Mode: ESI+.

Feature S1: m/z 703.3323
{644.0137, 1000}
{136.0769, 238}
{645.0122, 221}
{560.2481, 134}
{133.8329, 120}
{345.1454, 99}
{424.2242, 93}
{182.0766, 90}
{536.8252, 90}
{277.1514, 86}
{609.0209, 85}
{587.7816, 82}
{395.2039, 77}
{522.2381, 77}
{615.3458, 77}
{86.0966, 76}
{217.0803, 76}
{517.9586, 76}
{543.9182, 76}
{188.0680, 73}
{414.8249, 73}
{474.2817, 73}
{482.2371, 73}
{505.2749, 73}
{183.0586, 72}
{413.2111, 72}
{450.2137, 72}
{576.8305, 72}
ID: Low-mass fragments fit 136.0769 C8H10NO+, 86.0966 C5H12N+. Often a marker: 136.0769 (tyrosine immonium); isomers are possible. Retention time: 247 s.

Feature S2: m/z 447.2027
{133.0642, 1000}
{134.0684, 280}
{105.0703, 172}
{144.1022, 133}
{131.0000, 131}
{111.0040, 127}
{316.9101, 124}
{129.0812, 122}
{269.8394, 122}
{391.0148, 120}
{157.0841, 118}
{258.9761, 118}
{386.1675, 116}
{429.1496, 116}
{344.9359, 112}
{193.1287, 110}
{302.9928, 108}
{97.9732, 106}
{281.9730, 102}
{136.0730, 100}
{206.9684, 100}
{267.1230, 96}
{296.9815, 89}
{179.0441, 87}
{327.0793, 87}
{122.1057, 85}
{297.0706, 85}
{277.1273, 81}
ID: Best ion formula, uncertain: C24H31O8+. Much of the strong signal is not assigned to this ion. Retention time: 320 s.

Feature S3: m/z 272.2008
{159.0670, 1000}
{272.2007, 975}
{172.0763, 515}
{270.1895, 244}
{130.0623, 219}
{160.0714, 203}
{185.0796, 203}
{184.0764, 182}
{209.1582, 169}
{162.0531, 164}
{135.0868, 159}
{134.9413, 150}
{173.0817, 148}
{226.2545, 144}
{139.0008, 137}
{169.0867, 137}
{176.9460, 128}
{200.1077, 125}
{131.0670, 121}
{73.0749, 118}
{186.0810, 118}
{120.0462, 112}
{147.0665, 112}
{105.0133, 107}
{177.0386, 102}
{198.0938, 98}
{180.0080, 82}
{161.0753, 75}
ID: Tentatively 2-Nonylquinolin-4(1h)-One, CCCCCCCCCc1cc(=O)c2ccccc2[nH]1 or a related isomer (C18H25NO, [M+H]+). Retention time: 375 s.

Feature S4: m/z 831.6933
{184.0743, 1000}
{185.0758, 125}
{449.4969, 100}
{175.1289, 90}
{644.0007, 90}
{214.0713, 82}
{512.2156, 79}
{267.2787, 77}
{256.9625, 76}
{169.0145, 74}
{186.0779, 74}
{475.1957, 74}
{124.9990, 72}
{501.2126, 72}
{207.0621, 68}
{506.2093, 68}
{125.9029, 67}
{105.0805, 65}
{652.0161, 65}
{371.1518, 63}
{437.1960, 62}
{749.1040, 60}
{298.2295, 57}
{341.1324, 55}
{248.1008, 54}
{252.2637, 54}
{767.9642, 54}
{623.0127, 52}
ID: Best ion formula, uncertain: C47H96N2O7P+. Retention time: 410 s.
Assigned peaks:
- 267.2787 C17H35N2+

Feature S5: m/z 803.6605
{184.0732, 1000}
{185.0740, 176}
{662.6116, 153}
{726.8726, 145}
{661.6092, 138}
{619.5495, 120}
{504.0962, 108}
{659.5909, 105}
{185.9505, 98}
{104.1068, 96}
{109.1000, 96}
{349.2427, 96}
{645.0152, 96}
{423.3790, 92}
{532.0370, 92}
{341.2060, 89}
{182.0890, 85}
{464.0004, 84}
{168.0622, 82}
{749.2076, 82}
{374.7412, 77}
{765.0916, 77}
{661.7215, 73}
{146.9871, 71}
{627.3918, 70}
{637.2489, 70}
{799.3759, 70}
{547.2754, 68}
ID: Best ion formula, uncertain: C45H92N2O7P+. Retention time: 415 s.
Assigned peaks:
- 662.6116 C42H80NO4+
- 184.0732 C5H15NO4P+
- 109.1000 C8H13+
- 104.1068 C5H14NO+

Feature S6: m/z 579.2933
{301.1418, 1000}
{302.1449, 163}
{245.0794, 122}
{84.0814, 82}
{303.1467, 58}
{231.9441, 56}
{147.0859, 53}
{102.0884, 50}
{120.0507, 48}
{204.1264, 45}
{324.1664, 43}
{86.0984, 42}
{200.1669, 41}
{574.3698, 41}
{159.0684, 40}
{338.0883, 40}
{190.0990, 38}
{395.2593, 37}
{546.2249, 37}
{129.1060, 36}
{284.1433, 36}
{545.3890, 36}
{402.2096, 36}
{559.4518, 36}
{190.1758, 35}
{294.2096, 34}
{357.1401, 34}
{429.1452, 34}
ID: Best ion formula, uncertain: C32H44NaO8+. A better scan would help confirm this. Retention time: 440 s.

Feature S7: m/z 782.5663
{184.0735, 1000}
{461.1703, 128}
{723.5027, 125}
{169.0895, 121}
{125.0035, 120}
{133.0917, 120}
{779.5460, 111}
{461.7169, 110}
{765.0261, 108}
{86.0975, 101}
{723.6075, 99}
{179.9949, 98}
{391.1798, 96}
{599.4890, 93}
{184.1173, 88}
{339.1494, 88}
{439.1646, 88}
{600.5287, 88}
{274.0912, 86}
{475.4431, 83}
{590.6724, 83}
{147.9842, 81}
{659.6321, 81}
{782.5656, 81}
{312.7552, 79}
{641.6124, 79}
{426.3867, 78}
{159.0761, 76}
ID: Likely formula C44H80NO8P ([M+H]+, ion C44H81NO8P+). Retention time: 486 s.
Assigned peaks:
- 782.5656 C44H81NO8P+ precursor
- 184.0735 C5H15NO4P+
- 86.0975 C5H12N+

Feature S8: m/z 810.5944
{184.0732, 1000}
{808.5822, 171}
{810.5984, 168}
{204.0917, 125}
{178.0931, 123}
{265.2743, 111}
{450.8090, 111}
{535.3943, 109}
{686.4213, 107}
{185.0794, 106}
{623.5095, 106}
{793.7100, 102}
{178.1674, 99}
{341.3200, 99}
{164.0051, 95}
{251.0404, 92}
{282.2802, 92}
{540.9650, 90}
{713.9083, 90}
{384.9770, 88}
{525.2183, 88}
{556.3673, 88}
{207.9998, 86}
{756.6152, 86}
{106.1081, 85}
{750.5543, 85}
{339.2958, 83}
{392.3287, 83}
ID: A weak lead: PC 38:4, C46H84NO8P, [M+H]+. A better scan would help confirm this. Retention time: 487 s.
Assigned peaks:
- 810.5984 C46H85NO8P+ precursor
- 535.3943 C32H56O4P+
- 341.3200 C25H41+
- 282.2802 C18H36NO+
- 207.9998 C5H7NO6P+
- 184.0732 C5H15NO4P+

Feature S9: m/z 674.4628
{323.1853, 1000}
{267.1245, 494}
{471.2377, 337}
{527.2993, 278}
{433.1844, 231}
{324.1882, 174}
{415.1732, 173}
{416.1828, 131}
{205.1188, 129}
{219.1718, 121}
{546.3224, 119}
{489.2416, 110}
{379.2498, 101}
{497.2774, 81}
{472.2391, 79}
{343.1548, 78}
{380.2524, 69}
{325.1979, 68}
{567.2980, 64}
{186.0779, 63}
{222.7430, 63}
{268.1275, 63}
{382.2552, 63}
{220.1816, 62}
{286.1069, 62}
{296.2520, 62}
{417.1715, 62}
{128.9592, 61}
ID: Best ion formula, uncertain: C39H64NO8+. Another ion of the same compound would help confirm this. Retention time: 510 s.
Assigned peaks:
- 433.1844 C23H29O8+
- 379.2498 C22H35O5+
- 343.1548 C20H23O5+
- 325.1979 C25H25+
- 323.1853 C18H27O5+
- 286.1069 C16H16NO4+
- 267.1245 C14H19O5+

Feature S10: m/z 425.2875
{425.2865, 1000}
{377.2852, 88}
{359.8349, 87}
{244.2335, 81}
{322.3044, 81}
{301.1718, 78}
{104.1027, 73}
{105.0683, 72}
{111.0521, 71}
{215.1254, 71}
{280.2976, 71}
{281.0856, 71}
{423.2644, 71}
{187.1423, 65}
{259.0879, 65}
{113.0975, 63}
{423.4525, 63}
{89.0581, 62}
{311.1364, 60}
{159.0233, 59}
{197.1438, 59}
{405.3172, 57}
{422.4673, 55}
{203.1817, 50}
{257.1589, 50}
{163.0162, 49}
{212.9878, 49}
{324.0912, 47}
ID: Best ion formula, uncertain: C22H42NaO6+. Another ion of the same compound would help confirm this. Retention time: 515 s.

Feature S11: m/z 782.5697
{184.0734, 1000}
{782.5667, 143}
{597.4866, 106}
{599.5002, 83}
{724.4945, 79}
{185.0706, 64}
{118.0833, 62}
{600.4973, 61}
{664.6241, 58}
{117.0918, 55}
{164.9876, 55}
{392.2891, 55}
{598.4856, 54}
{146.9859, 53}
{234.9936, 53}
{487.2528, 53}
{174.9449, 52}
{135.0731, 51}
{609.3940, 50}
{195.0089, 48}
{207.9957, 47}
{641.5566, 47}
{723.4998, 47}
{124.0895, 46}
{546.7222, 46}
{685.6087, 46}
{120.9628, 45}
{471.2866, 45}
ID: Probably PC 36:4, C44H80NO8P, as [M+H]+. Retention time: 523 s.
Assigned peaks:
- 782.5667 C44H81NO8P+ precursor
- 724.4945 C40H71NO8P+ (loss of C4H10)
- 723.4998 C41H72O8P+ (loss of C3H9N)
- 609.3940 C34H58O7P+
- 600.4973 C38H66NO4+
- 471.2866 C25H44O6P+
- 184.0734 C5H15NO4P+
- 117.0918 C6H13O2+

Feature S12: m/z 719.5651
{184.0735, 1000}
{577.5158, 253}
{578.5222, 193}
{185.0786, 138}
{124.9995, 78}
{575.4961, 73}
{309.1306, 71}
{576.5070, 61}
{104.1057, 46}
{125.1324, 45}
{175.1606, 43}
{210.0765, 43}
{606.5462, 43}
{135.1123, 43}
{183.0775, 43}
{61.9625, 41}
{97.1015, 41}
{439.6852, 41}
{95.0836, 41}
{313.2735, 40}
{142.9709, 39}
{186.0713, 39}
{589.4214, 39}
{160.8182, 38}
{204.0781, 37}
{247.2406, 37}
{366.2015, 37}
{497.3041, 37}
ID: Best ion formula, uncertain: C39H80N2O7P+. A better scan would help confirm this. Retention time: 535 s.
Assigned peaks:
- 606.5462 C38H72NO4+
- 313.2735 C19H37O3+
- 210.0765 C10H12NO4+
- 184.0735 C5H15NO4P+
- 135.1123 C5H15N2O2+
- 125.1324 C9H17+
- 104.1057 C5H14NO+
- 97.1015 C7H13+

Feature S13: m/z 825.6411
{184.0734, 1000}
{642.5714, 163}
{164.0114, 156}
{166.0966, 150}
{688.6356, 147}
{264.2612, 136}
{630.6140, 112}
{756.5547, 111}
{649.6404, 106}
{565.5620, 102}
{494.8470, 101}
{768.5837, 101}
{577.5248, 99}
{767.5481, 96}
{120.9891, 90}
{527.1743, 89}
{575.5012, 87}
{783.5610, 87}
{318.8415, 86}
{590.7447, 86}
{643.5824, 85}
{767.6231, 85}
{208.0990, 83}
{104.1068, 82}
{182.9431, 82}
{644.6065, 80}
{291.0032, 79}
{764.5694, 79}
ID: Best ion formula, uncertain: C47H90N2O7P+. Retention time: 546 s.
Assigned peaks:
- 688.6356 C41H87NO4P+
- 184.0734 C5H15NO4P+
- 164.0114 C4H7NO4P+
- 104.1068 C5H14NO+

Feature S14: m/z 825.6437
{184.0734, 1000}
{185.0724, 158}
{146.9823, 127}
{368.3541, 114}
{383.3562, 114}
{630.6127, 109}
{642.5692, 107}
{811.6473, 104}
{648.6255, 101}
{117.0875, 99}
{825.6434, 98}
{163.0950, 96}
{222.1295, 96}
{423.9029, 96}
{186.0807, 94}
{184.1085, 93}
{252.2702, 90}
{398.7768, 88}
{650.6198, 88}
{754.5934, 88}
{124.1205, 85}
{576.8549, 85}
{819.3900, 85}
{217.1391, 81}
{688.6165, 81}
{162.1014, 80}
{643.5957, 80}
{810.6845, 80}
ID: Best ion formula, uncertain: C47H90N2O7P+. Retention time: 548 s.
Assigned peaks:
- 825.6434 C47H90N2O7P+ precursor
- 754.5934 C47H81NO4P+ (loss of H9NO3)
- 650.6198 C45H80NO+
- 368.3541 C23H46NO2+
- 252.2702 C17H34N+
- 222.1295 C16H16N+
- 184.1085 C6H19NO3P+
- 184.0734 C5H15NO4P+

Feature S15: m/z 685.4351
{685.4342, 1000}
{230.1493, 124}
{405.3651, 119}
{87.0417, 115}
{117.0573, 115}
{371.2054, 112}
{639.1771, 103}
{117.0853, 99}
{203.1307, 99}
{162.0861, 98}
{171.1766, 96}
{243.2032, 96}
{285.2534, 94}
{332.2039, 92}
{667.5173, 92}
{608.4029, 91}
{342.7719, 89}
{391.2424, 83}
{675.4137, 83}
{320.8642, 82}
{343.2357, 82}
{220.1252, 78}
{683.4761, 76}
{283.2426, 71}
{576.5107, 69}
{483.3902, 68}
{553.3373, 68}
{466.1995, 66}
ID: Best ion formula, uncertain: C42H63NaO4P+. Another ion of the same compound would help confirm this. Retention time: 567 s.

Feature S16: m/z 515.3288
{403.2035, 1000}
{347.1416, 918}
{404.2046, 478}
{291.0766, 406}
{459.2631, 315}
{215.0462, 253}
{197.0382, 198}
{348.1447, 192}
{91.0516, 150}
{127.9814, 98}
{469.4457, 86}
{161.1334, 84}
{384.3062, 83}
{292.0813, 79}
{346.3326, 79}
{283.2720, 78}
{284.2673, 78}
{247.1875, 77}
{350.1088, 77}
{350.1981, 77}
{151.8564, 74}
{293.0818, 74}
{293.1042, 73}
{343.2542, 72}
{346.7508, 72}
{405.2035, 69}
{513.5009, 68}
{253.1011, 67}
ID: Likely formula C31H47O4P ([M+H]+, ion C31H48O4P+). Retention time: 574 s.
Assigned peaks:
- 459.2631 C27H40O4P+ (loss of C4H8)
- 403.2035 C23H32O4P+
- 347.1416 C19H24O4P+
- 291.0766 C15H16O4P+
- 253.1011 C20H13+
- 215.0462 C9H12O4P+
- 161.1334 C12H17+
Possible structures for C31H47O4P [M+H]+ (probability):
- CC(=O)CP(=O)(Oc1ccc(C(C)(C)C)cc1C(C)(C)C)Oc1ccc(C(C)(C)C)cc1C(C)(C)C (in silico) (0.06)
- CC(C)(C)c1cc2c(c(C(C)(C)C)c1)OP(=O)(O)Oc1c(cc(C(C)(C)C)cc1C(C)(C)C)CCC2 (0.06)
- not listed (0.88)

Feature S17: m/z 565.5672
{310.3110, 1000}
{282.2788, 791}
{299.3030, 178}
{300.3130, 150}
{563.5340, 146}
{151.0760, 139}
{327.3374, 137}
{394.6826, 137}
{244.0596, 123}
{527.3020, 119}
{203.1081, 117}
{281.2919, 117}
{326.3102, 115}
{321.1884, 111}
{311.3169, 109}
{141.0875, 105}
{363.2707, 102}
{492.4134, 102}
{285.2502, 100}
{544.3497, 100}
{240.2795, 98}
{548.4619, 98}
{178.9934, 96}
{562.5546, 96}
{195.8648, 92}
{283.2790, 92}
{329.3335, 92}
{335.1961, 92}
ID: Best ion formula, uncertain: C36H73N2O2+. Retention time: 610 s.
Assigned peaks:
- 327.3374 C20H43N2O+
- 310.3110 C20H40NO+
- 282.2788 C18H36NO+
- 151.0760 C9H11O2+
Possible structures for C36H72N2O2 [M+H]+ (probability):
- N-[2-(hexadecanoylamino)ethyl]octadecanamide, CCCCCCCCCCCCCCCCCC(=O)NCCNC(=O)CCCCCCCCCCCCCCC (0.20)
- N-[4-(hexadecanoylamino)butyl]hexadecanamide, CCCCCCCCCCCCCCCC(=O)NCCCCNC(=O)CCCCCCCCCCCCCCC (0.06)
- not listed (0.74)

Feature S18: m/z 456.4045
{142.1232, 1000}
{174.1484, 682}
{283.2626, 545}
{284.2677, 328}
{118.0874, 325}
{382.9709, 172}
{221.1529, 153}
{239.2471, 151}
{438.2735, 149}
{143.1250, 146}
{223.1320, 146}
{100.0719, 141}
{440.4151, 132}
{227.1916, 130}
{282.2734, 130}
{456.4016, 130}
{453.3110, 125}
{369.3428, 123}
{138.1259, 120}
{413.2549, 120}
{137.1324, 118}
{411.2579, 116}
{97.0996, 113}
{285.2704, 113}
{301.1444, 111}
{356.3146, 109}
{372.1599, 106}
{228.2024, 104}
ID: Best ion formula, uncertain: C27H54NO4+. Retention time: 612 s.
Assigned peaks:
- 456.4016 C27H54NO4+ precursor
- 356.3146 C21H42NO3+
- 283.2626 C18H35O2+
- 223.1320 C13H19O3+
- 221.1529 C14H21O2+
- 174.1484 C9H20NO2+
- 142.1232 C8H16NO+
- 137.1324 C10H17+
- 118.0874 C5H12NO2+

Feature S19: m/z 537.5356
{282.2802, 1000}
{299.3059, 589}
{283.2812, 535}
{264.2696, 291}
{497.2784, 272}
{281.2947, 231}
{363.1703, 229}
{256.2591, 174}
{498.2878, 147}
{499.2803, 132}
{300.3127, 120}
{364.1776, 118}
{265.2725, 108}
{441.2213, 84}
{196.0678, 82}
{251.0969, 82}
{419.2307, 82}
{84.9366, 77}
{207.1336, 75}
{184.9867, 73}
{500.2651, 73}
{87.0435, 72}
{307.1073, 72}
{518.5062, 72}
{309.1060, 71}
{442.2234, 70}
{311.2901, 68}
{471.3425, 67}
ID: Best ion formula, uncertain: C34H69N2O2+. Retention time: 625 s.
Assigned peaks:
- 299.3059 C18H39N2O+
- 282.2802 C18H36NO+
- 281.2947 C18H37N2+
- 264.2696 C18H34N+
- 87.0435 C4H7O2+
Possible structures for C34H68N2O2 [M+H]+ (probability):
- N-[2-(hexadecanoylamino)ethyl]hexadecanamide, CCCCCCCCCCCCCCCC(=O)NCCNC(=O)CCCCCCCCCCCCCCC (0.29)
- 2-hexyl-N-[2-(2-hexyldecanoylamino)ethyl]decanamide, CCCCCCCCC(CCCCCC)C(=O)NCCNC(=O)C(CCCCCC)CCCCCCCC (0.05)
- not listed (0.66)

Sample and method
Source given for the study: Homo sapiens
MS platform: maXis
Preparation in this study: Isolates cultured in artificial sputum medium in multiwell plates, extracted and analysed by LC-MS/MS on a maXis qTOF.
Material: culture
Medium: artificial sputum medium
Project: CF Strains ASM Media
